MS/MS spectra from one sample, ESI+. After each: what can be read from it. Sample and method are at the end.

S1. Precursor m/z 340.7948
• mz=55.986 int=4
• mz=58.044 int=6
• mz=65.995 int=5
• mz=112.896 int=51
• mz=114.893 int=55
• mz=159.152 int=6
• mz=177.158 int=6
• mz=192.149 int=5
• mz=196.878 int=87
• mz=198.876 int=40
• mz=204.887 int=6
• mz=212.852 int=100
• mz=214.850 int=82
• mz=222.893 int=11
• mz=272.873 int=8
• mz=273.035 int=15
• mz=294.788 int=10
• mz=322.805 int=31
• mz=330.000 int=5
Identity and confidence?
Reads as inorganic or metal-containing ion. Retention time: 89 s.

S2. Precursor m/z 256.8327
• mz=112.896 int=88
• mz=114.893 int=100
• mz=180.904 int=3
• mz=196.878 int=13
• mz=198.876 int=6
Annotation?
Reads as inorganic or metal-containing ion. Retention time: 89 s.

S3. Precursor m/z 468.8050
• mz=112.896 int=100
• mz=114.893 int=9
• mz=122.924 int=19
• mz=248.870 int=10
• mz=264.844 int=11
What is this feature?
Reads as inorganic or metal-containing ion. Retention time: 89 s.

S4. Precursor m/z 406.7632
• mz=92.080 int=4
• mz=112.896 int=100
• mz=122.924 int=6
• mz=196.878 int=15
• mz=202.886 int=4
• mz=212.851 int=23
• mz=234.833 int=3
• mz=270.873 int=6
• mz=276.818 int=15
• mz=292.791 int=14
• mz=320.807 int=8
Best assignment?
Reads as inorganic or metal-containing ion. Retention time: 90 s.

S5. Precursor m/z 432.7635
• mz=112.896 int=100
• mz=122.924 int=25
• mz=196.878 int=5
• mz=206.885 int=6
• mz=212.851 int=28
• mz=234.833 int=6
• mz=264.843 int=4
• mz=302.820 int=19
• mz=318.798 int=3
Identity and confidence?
Reads as inorganic or metal-containing ion. Retention time: 90 s.

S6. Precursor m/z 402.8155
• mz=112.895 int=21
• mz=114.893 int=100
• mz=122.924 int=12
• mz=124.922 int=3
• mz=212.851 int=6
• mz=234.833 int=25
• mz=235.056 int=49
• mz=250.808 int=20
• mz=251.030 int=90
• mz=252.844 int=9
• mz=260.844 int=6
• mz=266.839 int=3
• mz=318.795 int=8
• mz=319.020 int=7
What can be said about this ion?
Reads as inorganic or metal-containing ion. Retention time: 90 s.

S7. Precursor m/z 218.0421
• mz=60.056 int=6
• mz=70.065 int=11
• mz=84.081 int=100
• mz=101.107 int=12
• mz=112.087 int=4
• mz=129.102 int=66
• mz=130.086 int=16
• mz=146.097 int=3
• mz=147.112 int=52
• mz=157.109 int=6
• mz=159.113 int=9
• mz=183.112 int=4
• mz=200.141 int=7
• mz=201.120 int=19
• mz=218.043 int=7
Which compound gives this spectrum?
Tentative composition C6H13KNO5+. Another ion of the same compound would help confirm this. Retention time: 91 s.

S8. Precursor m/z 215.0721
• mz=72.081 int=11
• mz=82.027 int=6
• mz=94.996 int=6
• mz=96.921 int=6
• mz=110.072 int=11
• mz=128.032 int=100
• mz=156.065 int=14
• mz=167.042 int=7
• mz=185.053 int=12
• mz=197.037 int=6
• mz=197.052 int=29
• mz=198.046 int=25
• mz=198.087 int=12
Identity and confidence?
Neutral losses: NH3 to 198.046. No confident formula. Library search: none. Retention time: 91 s.

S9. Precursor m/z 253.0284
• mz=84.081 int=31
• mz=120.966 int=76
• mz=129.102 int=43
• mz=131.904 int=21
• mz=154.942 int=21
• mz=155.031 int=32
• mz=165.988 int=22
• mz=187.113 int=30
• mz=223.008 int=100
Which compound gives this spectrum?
No confident formula. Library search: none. Retention time: 91 s.

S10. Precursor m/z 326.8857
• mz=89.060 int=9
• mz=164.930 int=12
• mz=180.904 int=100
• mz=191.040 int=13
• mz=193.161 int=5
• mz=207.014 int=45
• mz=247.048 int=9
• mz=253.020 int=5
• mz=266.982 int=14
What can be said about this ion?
Reads as inorganic or metal-containing ion. A better scan would help confirm this. Retention time: 91 s.

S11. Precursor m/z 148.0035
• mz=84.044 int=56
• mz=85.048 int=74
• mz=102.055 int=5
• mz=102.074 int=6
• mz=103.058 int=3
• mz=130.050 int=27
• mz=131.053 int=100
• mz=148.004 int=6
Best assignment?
The ion is C2H7NNaO3S+. Some main peaks are unassigned, so the spectrum may be mixed. Retention time: 92 s.

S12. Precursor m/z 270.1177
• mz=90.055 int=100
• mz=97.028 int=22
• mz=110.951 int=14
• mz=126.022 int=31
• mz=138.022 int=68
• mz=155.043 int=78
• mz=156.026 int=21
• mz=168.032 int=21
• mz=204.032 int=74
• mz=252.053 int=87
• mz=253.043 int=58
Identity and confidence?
Tentative composition C9H20NO8+. Another ion of the same compound would help confirm this. Retention time: 94 s.

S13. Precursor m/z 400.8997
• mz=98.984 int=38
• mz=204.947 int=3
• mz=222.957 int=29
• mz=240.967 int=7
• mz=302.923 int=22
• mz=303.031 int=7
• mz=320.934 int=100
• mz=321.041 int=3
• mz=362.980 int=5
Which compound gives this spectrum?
Reads as inorganic or metal-containing ion. Retention time: 95 s.

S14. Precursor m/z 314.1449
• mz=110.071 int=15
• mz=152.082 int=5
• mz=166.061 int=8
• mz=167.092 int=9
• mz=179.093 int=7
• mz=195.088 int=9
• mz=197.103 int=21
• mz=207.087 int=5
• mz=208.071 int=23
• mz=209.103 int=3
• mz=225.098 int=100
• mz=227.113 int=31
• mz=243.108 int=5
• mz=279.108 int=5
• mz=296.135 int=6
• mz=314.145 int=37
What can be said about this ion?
[M+H]+ of C12H19N5O5; probably CC(NC(=O)C(Cc1cnc[nH]1)NC(=O)C(N)CO)C(=O)O or a near isomer. Retention time: 97 s.
Peak assignments: m/z 314.145 C12H20N5O5+ (precursor); m/z 296.135 C12H18N5O4+ (loss of H2O); m/z 279.108 C12H15N4O4+ (loss of H2O + NH3); m/z 243.108 C9H15N4O4+ (loss of C3H5NO); m/z 227.113 C9H15N4O3+ (loss of C3H5NO2); m/z 225.098 C9H13N4O3+ (loss of C3H7NO2); m/z 208.071 C9H10N3O3+; m/z 207.087 C9H11N4O2+; m/z 197.103 C8H13N4O2+; m/z 195.088 C8H11N4O2+; m/z 179.093 C8H11N4O+; m/z 167.092 C7H11N4O+; m/z 166.061 C7H8N3O2+; m/z 152.082 C7H10N3O+; m/z 110.071 C5H8N3+
Chance of each structure for C12H19N5O5 [M+H]+: CC(NC(=O)C(Cc1cnc[nH]1)NC(=O)C(N)CO)C(=O)O (71%); something else (29%)

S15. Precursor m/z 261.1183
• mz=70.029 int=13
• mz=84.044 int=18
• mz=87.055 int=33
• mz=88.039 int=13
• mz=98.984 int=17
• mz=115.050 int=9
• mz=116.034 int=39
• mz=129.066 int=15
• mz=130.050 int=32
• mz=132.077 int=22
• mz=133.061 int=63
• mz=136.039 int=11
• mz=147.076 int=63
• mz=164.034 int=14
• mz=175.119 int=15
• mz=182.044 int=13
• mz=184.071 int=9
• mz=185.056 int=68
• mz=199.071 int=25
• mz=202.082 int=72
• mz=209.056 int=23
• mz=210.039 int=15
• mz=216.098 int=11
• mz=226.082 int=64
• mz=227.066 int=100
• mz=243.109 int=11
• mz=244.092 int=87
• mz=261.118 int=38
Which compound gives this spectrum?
Ion C9H17N4O5+, likely [M+H]+ of C9H16N4O5; structure open. Retention time: 98 s.
Peak assignments: m/z 261.118 C9H17N4O5+ (precursor); m/z 244.092 C9H14N3O5+ (loss of NH3); m/z 243.109 C9H15N4O4+ (loss of H2O); m/z 226.082 C9H12N3O4+ (loss of H2O + NH3); m/z 216.098 C8H14N3O4+ (loss of CH3NO); m/z 202.082 C7H12N3O4+ (loss of C2H5NO); m/z 199.071 C8H11N2O4+ (loss of CH6N2O); m/z 185.056 C7H9N2O4+ (loss of C2H8N2O); m/z 184.071 C7H10N3O3+ (loss of C2H7NO2); m/z 182.044 C8H8NO4+ (loss of CH9N3O); m/z 175.119 C6H15N4O2+ (loss of C3H2O3); m/z 164.034 C8H6NO3+ (loss of CH11N3O2); m/z 147.076 C5H11N2O3+; m/z 136.039 C7H6NO2+; m/z 133.061 C4H9N2O3+; m/z 132.077 C4H10N3O2+; m/z 130.050 C5H8NO3+; m/z 129.066 C5H9N2O2+; m/z 116.034 C4H6NO3+; m/z 115.050 C4H7N2O2+; m/z 88.039 C3H6NO2+; m/z 87.055 C3H7N2O+; m/z 84.044 C4H6NO+; m/z 70.029 C3H4NO+
Chance of each structure for C9H16N4O5 [M+H]+: Asn-Gln, NC(=O)CCC(NC(=O)C(N)CC(N)=O)C(=O)O (12%); Glutaminyl-asparagine, NC(=O)CCC(N)C(=O)NC(CC(N)=O)C(=O)O (6%); something else (82%)

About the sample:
Organism or sample type: Homo sapiens
Run details: method: LC-MS/MS positive, data-dependent MS2 setting IE2; material: saliva
Dataset: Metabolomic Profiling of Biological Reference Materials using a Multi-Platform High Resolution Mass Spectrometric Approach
